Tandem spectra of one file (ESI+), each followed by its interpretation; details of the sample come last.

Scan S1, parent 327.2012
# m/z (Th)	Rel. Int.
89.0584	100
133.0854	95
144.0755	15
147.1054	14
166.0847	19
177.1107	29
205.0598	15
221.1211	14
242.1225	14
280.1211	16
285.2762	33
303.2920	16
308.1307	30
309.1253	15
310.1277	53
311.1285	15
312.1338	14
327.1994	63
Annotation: Tentatively heptaethylene glycol, OCCOCCOCCOCCOCCOCCOCCO (C14H30O8, [M+H]+). Observed at 0.7 min.

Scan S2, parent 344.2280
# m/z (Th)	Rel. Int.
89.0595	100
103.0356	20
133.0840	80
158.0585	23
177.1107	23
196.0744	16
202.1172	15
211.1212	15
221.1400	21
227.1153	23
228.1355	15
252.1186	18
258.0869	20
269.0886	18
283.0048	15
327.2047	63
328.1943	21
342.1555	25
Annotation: The ion is C14H34NO8+. Much of the strong signal is not assigned to this ion. Observed at 0.7 min.

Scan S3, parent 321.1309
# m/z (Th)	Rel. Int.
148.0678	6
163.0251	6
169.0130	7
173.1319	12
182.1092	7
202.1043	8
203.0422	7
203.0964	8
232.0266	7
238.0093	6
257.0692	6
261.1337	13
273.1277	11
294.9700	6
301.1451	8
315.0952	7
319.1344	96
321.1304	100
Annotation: Losses from the precursor: CH4S to 273.1277. Low-mass fragments fit 173.1319 C13H17+. Observed at 0.7 min.

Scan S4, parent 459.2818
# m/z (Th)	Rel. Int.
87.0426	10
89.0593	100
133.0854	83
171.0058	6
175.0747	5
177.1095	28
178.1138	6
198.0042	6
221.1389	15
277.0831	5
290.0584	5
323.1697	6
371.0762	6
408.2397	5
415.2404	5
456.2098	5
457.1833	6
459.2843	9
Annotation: [M+H]+ of C20H42O11, probably decaethylene glycol, OCCOCCOCCOCCOCCOCCOCCOCCOCCOCCO. This scan alone may not settle the call. Confidence 0.76. Observed at 0.8 min.
Candidates for C20H42O11 [M+H]+, with the chance of each: decaethylene glycol, OCCOCCOCCOCCOCCOCCOCCOCCOCCOCCO 76%; other 24%
Peaks: 175.0747 C11H11O2+; 133.0854 C6H13O3+ (*CCOCCOCCO); 89.0593 C4H9O2+ (*CCOCCO)

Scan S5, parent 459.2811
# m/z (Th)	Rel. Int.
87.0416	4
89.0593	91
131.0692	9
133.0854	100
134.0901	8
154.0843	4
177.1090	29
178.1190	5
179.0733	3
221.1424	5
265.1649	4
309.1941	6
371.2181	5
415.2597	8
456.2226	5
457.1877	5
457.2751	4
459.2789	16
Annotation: [M+H]+ of C20H42O11, probably decaethylene glycol, OCCOCCOCCOCCOCCOCCOCCOCCOCCOCCO. This scan alone may not settle the call. Confidence 0.77. Observed at 0.8 min.
Candidates for C20H42O11 [M+H]+, with the chance of each: decaethylene glycol, OCCOCCOCCOCCOCCOCCOCCOCCOCCOCCO 77%; other 23%
Peaks: 459.2789 C20H43O11+ precursor; 133.0854 C6H13O3+ (*CCOCCOCCO); 131.0692 C6H11O3+; 89.0593 C4H9O2+ (*CCOCCO)

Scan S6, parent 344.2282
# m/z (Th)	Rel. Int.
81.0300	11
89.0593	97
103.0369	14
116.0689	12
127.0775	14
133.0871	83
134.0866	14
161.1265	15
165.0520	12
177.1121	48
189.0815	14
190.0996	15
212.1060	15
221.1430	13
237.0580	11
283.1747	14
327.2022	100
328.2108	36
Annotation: Ion formula probably C14H34NO8+. Observed at 0.8 min.

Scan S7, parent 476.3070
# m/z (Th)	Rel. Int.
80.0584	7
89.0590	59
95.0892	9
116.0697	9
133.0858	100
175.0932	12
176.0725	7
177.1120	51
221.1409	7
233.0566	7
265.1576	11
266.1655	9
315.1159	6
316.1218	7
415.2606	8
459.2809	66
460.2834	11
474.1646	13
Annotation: [M+NH4]+ of C20H42O11, probably decaethylene glycol, OCCOCCOCCOCCOCCOCCOCCOCCOCCOCCO. Confidence 0.83. Observed at 0.8 min.
Candidates for C20H42O11 [M+NH4]+, with the chance of each: decaethylene glycol, OCCOCCOCCOCCOCCOCCOCCOCCOCCOCCO 83%; other 17%
Peaks: 177.1120 C8H17O4+ (*CCOCCOCCOCCO); 133.0858 C6H13O3+ (*CCOCCOCCO); 89.0590 C4H9O2+ (*CCOCCO)

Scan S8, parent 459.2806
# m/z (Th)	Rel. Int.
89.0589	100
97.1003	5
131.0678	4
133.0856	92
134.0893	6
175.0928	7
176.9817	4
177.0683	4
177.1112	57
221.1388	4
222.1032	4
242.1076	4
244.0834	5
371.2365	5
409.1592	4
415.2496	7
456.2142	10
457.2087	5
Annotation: [M+H]+ of C20H42O11, probably decaethylene glycol, OCCOCCOCCOCCOCCOCCOCCOCCOCCOCCO. Confidence 0.82. Observed at 0.8 min.
Candidates for C20H42O11 [M+H]+, with the chance of each: decaethylene glycol, OCCOCCOCCOCCOCCOCCOCCOCCOCCOCCO 82%; other 18%
Peaks: 177.1112 C8H17O4+ (*CCOCCOCCOCCO); 177.0683 C14H9+; 133.0856 C6H13O3+ (*CCOCCOCCO); 97.1003 C7H13+; 89.0589 C4H9O2+ (*CCOCCO)

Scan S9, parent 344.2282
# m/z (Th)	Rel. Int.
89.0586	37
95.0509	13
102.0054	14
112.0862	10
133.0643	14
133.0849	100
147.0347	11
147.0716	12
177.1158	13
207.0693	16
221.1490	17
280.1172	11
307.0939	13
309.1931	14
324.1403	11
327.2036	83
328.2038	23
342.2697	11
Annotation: Tentatively heptaethylene glycol, OCCOCCOCCOCCOCCOCCOCCO (C14H30O8, [M+NH4]+). Observed at 0.8 min.

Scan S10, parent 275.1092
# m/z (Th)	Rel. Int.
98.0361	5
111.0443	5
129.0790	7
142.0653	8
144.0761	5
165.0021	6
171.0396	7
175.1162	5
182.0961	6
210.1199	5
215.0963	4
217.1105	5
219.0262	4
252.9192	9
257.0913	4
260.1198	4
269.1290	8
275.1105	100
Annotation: Low-mass fragments fit 144.0761 C5H10N3O2+. Observed at 0.8 min.

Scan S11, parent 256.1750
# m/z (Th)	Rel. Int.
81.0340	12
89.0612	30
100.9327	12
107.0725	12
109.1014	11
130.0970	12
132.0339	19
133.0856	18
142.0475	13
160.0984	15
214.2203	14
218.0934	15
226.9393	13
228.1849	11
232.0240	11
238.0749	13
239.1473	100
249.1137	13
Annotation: Ion formula probably C10H26NO6+. This ion alone may not settle the call. Observed at 0.9 min.

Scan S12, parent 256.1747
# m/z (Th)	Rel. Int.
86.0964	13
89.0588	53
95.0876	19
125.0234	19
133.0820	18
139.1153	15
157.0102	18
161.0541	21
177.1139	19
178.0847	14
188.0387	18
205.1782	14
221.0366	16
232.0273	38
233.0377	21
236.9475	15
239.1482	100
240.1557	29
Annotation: Losses from the precursor: NH3 to 239.1482. Low-mass fragments fit 86.0964 C5H12N+. Observed at 1.0 min.

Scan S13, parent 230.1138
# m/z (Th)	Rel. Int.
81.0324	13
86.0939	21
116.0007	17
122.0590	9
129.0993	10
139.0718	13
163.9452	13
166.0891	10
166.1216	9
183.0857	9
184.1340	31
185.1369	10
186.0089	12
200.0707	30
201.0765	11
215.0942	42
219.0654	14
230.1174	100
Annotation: Low-mass fragments fit 166.1216 C10H16NO+. Observed at 1.1 min.

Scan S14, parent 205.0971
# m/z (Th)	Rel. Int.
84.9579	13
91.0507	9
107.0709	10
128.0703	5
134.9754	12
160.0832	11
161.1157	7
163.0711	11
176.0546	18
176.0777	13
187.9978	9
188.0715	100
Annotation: Ion C11H13N2O2+, likely [M+H]+ of C11H12N2O2; structure open. Observed at 1.1 min.

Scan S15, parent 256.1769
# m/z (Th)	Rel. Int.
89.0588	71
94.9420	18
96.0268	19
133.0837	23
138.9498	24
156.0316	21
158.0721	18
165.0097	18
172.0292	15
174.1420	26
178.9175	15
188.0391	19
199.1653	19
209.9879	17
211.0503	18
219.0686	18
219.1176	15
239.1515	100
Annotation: Not annotated. Observed at 1.1 min.

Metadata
Source: Homo sapiens
MS platform: maXis
Study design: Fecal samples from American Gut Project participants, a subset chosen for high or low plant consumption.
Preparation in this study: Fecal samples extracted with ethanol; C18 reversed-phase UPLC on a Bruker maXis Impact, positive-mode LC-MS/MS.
This injection: extract: ethanol; material: feces; method: C18 RP-UPLC, Bruker maXis Impact, positive mode
Title: AGP high/low plant consumption subset
